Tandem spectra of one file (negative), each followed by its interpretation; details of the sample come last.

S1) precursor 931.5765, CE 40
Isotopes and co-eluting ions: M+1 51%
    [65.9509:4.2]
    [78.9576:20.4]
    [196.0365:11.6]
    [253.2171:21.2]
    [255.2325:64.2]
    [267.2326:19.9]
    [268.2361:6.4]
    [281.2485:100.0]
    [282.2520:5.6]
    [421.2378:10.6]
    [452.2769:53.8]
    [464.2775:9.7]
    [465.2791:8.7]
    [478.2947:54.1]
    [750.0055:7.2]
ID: Ion formula probably C44H87N2O14P2-. The selected precursor is its M+2 isotope peak. RT 563 s.

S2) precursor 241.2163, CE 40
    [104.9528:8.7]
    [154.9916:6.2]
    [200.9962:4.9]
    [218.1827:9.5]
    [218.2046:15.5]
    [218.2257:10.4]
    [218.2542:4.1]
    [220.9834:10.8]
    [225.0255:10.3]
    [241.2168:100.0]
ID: Ion formula probably C15H29O2-. RT 567 s.

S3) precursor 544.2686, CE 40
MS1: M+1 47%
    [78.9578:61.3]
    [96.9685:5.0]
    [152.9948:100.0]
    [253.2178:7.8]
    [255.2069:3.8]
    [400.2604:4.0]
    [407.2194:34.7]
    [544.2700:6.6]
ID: Probably LPS 18:1, C24H46NO9P, as [M+Na-2H]-. Another ion of the same compound would help confirm this. RT 567 s.
Peak formulas, by exact mass: 253.2178 = C16H29O2-; 96.9685 = H2O4P-; 78.9578 = O3P-

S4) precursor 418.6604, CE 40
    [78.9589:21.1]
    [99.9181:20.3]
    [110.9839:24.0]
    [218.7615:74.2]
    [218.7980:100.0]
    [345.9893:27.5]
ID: Reads as inorganic or metal-containing ion. RT 563 s.

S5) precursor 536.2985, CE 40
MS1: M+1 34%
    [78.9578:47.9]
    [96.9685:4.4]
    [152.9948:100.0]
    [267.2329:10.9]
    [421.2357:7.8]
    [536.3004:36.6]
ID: Likely formula C25H48NO9P ([M-H]-, ion C25H47NO9P-). Class: Glycerophospholipids. RT 564 s.
Peak formulas, by exact mass: 536.3004 = C25H47NO9P- (precursor); 421.2357 = C20H38O7P-; 267.2329 = C17H31O2-; 152.9948 = C3H6O5P-; 96.9685 = H2O4P-; 78.9578 = O3P-

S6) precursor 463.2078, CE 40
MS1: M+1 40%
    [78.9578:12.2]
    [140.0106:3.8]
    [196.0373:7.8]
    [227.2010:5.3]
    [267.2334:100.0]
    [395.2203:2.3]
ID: Ion formula probably C19H37NaO9P-. Another ion of the same compound would help confirm this. RT 564 s.
Peak formulas, by exact mass: 267.2334 = C17H31O2-; 227.2010 = C14H27O2-; 78.9578 = O3P-

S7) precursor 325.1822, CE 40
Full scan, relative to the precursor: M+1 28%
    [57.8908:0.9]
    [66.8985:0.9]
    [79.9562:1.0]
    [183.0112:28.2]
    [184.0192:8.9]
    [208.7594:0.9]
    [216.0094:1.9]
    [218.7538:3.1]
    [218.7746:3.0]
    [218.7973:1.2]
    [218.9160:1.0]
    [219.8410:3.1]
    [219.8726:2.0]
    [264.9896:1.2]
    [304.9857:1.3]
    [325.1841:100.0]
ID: Likely formula C18H30O3S ([M-H]-, ion C18H29O3S-). Class: Benzene and substituted derivatives. RT 562 s.
Possible structures for C18H30O3S [M-H]- (probability): 4-dodecan-3-ylbenzenesulfonic acid, CCCCCCCCCC(CC)c1ccc(S(=O)(=O)O)cc1 10%; 4-dodecan-2-ylbenzenesulfonic acid, CCCCCCCCCCC(C)c1ccc(S(=O)(=O)O)cc1 8%; 4-dodecan-5-ylbenzenesulfonic acid, CCCCCCCC(CCCC)c1ccc(S(=O)(=O)O)cc1 4%; 4-dodecan-4-ylbenzenesulfonic acid, CCCCCCCCC(CCC)c1ccc(S(=O)(=O)O)cc1 4%; 4-dodecan-6-ylbenzenesulfonic acid, CCCCCCC(CCCCC)c1ccc(S(=O)(=O)O)cc1 3%; not listed 71%
Peak formulas, by exact mass: 325.1841 = C18H29O3S- (precursor); 184.0192 = C8H8O3S-•; 183.0112 = C8H7O3S-

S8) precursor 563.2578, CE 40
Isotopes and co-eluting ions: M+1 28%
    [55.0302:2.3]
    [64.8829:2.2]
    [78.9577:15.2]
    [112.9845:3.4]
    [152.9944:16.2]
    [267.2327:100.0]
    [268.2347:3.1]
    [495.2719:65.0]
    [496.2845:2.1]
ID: Probably LPG 17:1, C23H45O9P, as [M-H+HCOONa]-. Another ion of the same compound would help confirm this. RT 565 s.
Peak formulas, by exact mass: 267.2327 = C17H31O2-; 78.9577 = O3P-

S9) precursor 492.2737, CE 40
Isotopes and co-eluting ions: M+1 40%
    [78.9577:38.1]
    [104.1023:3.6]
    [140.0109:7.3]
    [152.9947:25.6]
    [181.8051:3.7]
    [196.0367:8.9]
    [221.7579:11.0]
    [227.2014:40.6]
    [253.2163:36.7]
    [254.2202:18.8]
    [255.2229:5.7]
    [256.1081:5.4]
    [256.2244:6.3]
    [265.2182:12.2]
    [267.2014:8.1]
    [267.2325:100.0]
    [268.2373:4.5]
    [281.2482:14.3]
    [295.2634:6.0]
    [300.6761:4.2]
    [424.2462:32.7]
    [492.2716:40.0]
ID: Tentatively CCCCCCC=CCCCCCCCC(=O)OCC(O)COP(=O)(O)OCCNC(C)=O or a related isomer (C23H44NO8P, [M-H]-). Class: Glycerophospholipids. RT 567 s.
Peak formulas, by exact mass: 492.2716 = C23H43NO8P- (precursor); 424.2462 = C19H39NO7P-; 295.2634 = C19H35O2-; 281.2482 = C18H33O2-; 267.2325 = C17H31O2-; 265.2182 = C17H29O2-; 256.1081 = C12H19NO3P-; 253.2163 = C16H29O2-; 227.2014 = C14H27O2-; 196.0367 = C5H11NO5P-; 152.9947 = C3H6O5P-; 140.0109 = C2H7NO4P-; 78.9577 = O3P-

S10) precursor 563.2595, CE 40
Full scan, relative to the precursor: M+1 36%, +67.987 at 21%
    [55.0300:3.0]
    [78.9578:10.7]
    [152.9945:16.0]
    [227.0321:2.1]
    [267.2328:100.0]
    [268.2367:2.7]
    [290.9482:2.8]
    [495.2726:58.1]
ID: Probably LPG 17:1, C23H45O9P, as [M-H+HCOONa]-. Another ion of the same compound would help confirm this. RT 566 s.
Peak formulas, by exact mass: 267.2328 = C17H31O2-; 78.9578 = O3P-

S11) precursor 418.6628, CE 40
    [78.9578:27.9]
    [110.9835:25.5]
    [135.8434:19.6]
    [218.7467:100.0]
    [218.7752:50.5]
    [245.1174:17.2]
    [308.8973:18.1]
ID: Reads as inorganic or metal-containing ion. RT 567 s.

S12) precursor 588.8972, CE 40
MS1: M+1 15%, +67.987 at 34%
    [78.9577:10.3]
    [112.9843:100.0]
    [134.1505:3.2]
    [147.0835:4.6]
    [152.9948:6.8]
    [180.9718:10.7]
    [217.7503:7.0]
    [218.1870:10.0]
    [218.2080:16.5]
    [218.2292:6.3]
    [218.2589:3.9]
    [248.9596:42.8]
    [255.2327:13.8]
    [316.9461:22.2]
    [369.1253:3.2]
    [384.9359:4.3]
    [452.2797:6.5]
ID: Reads as inorganic or metal-containing ion. RT 568 s.

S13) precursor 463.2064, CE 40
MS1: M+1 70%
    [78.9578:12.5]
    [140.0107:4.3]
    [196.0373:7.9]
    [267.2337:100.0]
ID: Unassigned. RT 561 s.

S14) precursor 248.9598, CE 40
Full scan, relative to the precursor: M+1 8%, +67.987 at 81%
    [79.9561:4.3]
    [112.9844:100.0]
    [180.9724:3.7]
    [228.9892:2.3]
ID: Composition C10H2O6P-; not identified further. May be an in-source fragment. Some main peaks are unassigned, so the spectrum may be mixed. RT 565 s.

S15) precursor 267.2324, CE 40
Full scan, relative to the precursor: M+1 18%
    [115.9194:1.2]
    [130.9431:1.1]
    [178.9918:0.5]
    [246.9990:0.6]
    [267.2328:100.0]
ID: Composition C17H31O2-; not identified further. May be an in-source fragment. RT 566 s.

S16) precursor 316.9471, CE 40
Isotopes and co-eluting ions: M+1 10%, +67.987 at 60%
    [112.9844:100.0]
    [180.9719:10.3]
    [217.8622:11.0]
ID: Probably not a sample metabolite as such: salt cluster ion, C5HO6F6Na2-. RT 562 s.

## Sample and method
Source: Edwardsiella tarda
Acquired on: Agilent 6470A
Strain: ATCC 15947
Treatment: control (no arginine)
Medium: M9 minimal medium
Material: Bacterial cells
Time: 5 h
Sample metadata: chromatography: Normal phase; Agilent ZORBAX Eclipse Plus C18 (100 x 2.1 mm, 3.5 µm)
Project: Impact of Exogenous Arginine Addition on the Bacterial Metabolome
